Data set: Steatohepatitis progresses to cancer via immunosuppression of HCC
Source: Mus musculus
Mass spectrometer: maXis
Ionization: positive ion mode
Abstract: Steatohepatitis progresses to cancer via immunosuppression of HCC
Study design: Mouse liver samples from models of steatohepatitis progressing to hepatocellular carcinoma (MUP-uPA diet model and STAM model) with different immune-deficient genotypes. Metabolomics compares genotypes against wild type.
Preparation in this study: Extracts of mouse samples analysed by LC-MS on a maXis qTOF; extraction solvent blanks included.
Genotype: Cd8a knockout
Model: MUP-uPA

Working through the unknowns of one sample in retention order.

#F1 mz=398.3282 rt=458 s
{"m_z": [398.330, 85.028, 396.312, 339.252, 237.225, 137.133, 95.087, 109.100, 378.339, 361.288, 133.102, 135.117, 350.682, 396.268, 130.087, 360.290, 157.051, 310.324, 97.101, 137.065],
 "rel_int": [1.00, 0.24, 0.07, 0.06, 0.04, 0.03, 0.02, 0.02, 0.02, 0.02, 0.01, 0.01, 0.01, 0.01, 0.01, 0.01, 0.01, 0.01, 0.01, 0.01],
 "label": ["C23H44NO4+ precursor", "C4H5O2+", "", "C20H35O4+ (C3H9N lost)", "C16H29O+", "C10H17+", "C7H11+", "C8H13+", "", "", "C10H13+", "C10H15+", "", "", "C6H12NO2+", "", "C7H9O4+", "", "C7H13+", ""]}
-> Ion formula probably C23H44NO4+. Class: Fatty Acyls.

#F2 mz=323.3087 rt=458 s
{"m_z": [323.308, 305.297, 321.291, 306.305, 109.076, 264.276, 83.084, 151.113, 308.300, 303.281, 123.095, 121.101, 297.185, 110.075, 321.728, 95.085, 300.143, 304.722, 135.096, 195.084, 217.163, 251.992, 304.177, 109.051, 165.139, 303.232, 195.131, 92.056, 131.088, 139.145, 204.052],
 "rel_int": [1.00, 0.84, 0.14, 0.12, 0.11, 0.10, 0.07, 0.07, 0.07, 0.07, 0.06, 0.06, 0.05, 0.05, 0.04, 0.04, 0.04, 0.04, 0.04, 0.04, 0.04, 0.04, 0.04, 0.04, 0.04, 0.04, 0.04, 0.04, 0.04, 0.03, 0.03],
 "label": ["C20H39N2O+ precursor", "C20H37N2+ (H2O lost)", "", "", "C6H9N2+", "", "", "C10H15O+", "", "", "", "C9H13+", "", "", "", "C7H11+", "", "", "", "", "", "", "", "", "C10H17N2+", "", "", "", "C10H11+", "", ""]}
-> Ion formula probably C20H39N2O+. This scan alone may not settle the call.

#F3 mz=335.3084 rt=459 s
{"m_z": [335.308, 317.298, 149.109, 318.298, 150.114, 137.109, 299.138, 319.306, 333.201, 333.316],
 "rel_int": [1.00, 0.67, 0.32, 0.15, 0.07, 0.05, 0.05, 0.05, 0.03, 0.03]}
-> Neutral losses: H2O to 317.298. Tentative formulas, best first: C21H39N2O+, score 0.81. The first would be C21H38N2O as [M+H]+. Assuming C21H39N2O+: fragments: 317.298 C21H37N2+, 149.109 C9H13N2+, 137.109 C8H13N2+. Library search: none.

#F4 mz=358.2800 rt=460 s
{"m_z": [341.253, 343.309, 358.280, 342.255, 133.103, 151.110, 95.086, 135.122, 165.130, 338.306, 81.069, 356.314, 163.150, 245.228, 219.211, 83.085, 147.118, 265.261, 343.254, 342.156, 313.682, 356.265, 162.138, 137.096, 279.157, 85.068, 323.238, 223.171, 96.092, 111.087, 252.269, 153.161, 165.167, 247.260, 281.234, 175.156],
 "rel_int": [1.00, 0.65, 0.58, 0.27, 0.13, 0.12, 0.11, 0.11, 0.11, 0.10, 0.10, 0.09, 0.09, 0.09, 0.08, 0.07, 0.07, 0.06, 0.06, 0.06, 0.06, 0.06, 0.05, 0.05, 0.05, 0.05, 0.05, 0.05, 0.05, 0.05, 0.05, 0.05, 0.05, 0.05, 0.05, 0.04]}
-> Neutral losses: NH3 to 341.253. By mass alone: 165.130 C11H17O+, 83.085 C6H11+. No formula scored well. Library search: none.

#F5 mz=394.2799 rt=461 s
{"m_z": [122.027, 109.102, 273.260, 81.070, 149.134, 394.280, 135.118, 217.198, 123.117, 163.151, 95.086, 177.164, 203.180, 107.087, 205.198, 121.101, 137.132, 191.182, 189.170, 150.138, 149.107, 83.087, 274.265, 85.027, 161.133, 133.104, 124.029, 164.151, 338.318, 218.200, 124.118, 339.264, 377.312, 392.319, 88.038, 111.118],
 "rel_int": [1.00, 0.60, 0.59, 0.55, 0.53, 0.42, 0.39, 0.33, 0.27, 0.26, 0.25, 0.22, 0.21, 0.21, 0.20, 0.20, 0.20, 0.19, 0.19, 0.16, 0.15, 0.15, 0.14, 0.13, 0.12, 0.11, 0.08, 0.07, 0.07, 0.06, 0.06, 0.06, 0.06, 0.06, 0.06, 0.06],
 "label": ["C3H8NO2S+", "C8H13+", "", "C6H9+", "C11H17+", "C23H40NO2S+ precursor", "C10H15+", "", "C9H15+", "C12H19+", "C7H11+", "C13H21+", "C15H23+", "C8H11+", "C15H25+", "C9H13+", "C10H17+", "C14H23+", "C11H25S+", "", "", "C6H11+", "", "C4H5O2+", "C12H17+", "C10H13+", "", "", "", "", "", "", "", "", "C3H6NO2+", "C8H15+"]}
-> [M+H]+ of C23H39NO2S; best candidate, uncertain: S-geranylgeranyl-cysteine, CC(C)=CCCC(C)=CCCC(C)=CCCC(C)=CCSCC(N)C(=O)O. Class: Prenol lipids.
Ranked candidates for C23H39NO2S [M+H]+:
S-geranylgeranyl-cysteine, CC(C)=CCCC(C)=CCCC(C)=CCCC(C)=CCSCC(N)C(=O)O: 0.55
CC(C)=CCCC(C)=CCC(C=C(C)CCC=C(C)C)SCC(N)C(=O)O: 0.06
CC(C)=CCCC(C)=CCCC(C)=CCCC(C)=CCNC(CS)C(=O)O: 0.05
CC(C)=CCCC(C)=CCCC(C)=CCCC(C)=CCOC(=O)C(N)CS: 0.03
something else: 0.31

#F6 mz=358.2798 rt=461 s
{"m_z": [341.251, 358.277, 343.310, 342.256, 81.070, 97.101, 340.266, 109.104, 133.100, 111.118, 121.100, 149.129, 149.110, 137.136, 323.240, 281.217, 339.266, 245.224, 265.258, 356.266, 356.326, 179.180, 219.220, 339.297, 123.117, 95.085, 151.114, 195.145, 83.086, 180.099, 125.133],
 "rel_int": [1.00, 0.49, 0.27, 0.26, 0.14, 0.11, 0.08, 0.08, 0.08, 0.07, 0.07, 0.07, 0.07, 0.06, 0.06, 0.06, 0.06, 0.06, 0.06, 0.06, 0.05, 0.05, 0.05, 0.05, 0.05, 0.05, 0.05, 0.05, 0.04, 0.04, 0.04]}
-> Tentative formulas, best first: C23H36NO2+, score 0.69; C20H40NO2S+, score 0.19. The first would be C23H35NO2 as [M+H]+. Assuming C23H36NO2+: fragments: 341.251 C23H33O2+, 340.266 C23H34NO+, 323.240 C23H31O+, 179.180 C13H23+, 151.114 C10H15O+, 133.100 C10H13+, 125.133 C9H17+, 123.117 C9H15+, 111.118 C8H15+, 109.104 C8H13+, 97.101 C7H13+, 95.085 C7H11+, 83.086 C6H11+, 81.070 C6H9+. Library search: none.

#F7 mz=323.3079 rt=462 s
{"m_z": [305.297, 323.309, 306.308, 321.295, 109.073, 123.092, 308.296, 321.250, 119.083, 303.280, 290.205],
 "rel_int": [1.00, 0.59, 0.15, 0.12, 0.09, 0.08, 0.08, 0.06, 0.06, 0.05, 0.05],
 "label": ["C20H37N2+ (H2O lost)", "C20H39N2O+ precursor", "", "", "", "C7H11N2+", "", "", "", "", ""]}
-> Ion formula probably C20H39N2O+.

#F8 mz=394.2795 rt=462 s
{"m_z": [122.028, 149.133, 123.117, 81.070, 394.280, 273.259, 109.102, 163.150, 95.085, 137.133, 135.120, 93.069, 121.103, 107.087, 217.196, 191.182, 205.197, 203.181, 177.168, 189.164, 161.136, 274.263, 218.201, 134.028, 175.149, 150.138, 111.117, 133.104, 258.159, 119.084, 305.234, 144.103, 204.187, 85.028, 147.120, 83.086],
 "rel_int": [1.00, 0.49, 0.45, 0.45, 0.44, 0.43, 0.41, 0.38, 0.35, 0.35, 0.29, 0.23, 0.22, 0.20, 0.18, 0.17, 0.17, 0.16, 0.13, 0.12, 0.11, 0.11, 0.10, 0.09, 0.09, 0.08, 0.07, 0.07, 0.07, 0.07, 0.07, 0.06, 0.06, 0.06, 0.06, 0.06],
 "label": ["C3H8NO2S+", "C11H17+", "C9H15+", "C6H9+", "C23H40NO2S+ precursor", "C20H33+", "C8H13+", "C12H19+", "C7H11+", "C10H17+", "C10H15+", "C7H9+", "C9H13+", "C8H11+", "C16H25+", "C14H23+", "C15H25+", "C15H23+", "", "C14H21+", "C9H21S+", "", "", "C4H8NO2S+", "C13H19+", "", "C8H15+", "C7H17S+", "", "", "C20H33S+ (C3H7NO2 lost)", "C7H14NO2+", "", "C4H5O2+", "C8H19S+", "C6H11+"]}
-> [M+H]+ of C23H39NO2S; best candidate, uncertain: S-geranylgeranyl-cysteine, CC(C)=CCCC(C)=CCCC(C)=CCCC(C)=CCSCC(N)C(=O)O. Class: Prenol lipids.
Ranked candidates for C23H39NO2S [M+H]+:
S-geranylgeranyl-cysteine, CC(C)=CCCC(C)=CCCC(C)=CCCC(C)=CCSCC(N)C(=O)O: 0.56
CC(C)=CCCC(C)=CCC(C=C(C)CCC=C(C)C)SCC(N)C(=O)O: 0.06
CC(C)=CCCC(C)=CCCC(C)=CCCC(C)=CCNC(CS)C(=O)O: 0.05
CC(C)=CCCC(C)=CCCC(C)=CCCC(C)=CCOC(=O)C(N)CS: 0.03
something else: 0.30

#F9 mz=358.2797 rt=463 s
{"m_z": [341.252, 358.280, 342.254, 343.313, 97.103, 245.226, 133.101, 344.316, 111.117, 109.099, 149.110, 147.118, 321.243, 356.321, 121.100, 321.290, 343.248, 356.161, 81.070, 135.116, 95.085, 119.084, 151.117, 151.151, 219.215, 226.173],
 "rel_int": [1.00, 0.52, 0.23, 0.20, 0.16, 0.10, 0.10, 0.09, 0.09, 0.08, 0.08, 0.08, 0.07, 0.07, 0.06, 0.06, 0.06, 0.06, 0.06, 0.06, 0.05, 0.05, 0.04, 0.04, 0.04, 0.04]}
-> Neutral losses: NH3 to 341.252. By mass alone: 111.117 C8H15+, 97.103 C7H13+. Tentative formulas, best first: C20H40NO2S+, score 0.37; C23H36NO2+, score 0.31. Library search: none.

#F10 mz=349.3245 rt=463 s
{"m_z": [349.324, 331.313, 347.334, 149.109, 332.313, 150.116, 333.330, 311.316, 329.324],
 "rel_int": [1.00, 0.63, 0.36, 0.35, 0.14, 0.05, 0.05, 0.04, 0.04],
 "label": ["C22H41N2O+ precursor", "C22H39N2+ (H2O lost)", "", "C9H13N2+", "", "", "", "", ""]}
-> C22H41N2O+; most likely C22H40N2O as [M+H]+. No structure assigned.

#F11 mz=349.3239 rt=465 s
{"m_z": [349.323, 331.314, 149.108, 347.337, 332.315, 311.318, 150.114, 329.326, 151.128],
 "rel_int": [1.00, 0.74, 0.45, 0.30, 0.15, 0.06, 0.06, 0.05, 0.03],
 "label": ["C22H41N2O+ precursor", "C22H39N2+ (H2O lost)", "C9H13N2+", "", "", "", "", "", ""]}
-> Ion formula probably C22H41N2O+. This scan alone may not settle the call.

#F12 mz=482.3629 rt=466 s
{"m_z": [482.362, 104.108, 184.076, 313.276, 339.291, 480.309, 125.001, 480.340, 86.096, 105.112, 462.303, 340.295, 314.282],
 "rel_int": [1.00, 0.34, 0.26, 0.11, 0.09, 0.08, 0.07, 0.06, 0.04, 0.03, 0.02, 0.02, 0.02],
 "label": ["C24H53NO6P+ precursor", "C5H14NO+", "", "C19H37O3+", "C21H39O3+", "", "C2H6O4P+", "", "C5H12N+", "", "", "", ""]}
-> Probably LPC O-16:0, C24H52NO6P, as [M+H]+.

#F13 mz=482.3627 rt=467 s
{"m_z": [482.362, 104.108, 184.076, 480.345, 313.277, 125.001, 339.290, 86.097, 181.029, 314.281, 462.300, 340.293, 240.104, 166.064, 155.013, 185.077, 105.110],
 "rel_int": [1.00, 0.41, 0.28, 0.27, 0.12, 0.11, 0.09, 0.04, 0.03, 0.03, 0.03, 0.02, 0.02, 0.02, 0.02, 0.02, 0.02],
 "label": ["C24H53NO6P+ precursor", "C5H14NO+", "", "", "C19H37O3+", "C2H6O4P+", "C21H39O3+", "C5H12N+", "", "", "", "", "", "C5H13NO3P+", "", "", ""]}
-> Probably LPC O-16:0, C24H52NO6P, as [M+H]+.

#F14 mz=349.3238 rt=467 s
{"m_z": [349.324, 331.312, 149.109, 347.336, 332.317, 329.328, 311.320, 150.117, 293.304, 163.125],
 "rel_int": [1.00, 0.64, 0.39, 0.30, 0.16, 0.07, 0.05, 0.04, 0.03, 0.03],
 "label": ["C22H41N2O+ precursor", "C22H39N2+ (H2O lost)", "C9H13N2+", "", "", "", "", "", "", "C10H15N2+"]}
-> C22H41N2O+; most likely C22H40N2O as [M+H]+. No structure assigned.

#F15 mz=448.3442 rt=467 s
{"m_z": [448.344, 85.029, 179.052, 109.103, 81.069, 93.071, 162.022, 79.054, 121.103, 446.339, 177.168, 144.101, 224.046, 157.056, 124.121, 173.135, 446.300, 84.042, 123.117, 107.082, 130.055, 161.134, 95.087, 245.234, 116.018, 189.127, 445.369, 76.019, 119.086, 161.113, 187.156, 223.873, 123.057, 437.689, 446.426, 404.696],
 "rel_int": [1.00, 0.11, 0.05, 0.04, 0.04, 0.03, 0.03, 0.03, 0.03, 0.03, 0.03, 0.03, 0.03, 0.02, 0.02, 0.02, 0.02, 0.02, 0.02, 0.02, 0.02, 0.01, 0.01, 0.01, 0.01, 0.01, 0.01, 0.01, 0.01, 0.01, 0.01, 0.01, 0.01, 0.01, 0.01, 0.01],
 "label": ["C27H46NO4+ precursor", "C4H5O2+", "C13H7O+", "C8H13+", "C6H9+", "C7H9+", "", "C6H7+", "C9H13+", "", "", "", "", "", "", "C13H17+", "", "", "C9H15+", "", "", "C12H17+", "C7H11+", "", "", "C13H17O+", "", "", "C9H11+", "", "", "", "", "", "", ""]}
-> Ion formula probably C27H46NO4+.

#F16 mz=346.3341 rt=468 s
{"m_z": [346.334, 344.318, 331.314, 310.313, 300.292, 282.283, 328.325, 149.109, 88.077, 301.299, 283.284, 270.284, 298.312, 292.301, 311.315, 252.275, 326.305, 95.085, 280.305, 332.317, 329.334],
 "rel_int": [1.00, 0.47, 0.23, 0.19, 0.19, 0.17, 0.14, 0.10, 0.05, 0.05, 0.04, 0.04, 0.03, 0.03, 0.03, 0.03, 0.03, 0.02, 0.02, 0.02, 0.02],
 "label": ["C20H44NO3+ precursor", "", "", "C20H40NO+ (2 H2O lost)", "C18H38NO2+ (C2H6O lost)", "C18H36NO+ (C2H8O2 lost)", "C20H42NO2+ (H2O lost)", "", "C4H10NO+", "", "", "C17H36NO+ (C3H8O2 lost)", "C19H40NO+ (CH4O2 lost)", "C20H38N+ (3 H2O lost)", "", "", "", "C7H11+", "C19H38N+ (CH6O3 lost)", "", ""]}
-> C20H44NO3+; most likely C20H43NO3 as [M+H]+. No structure assigned.
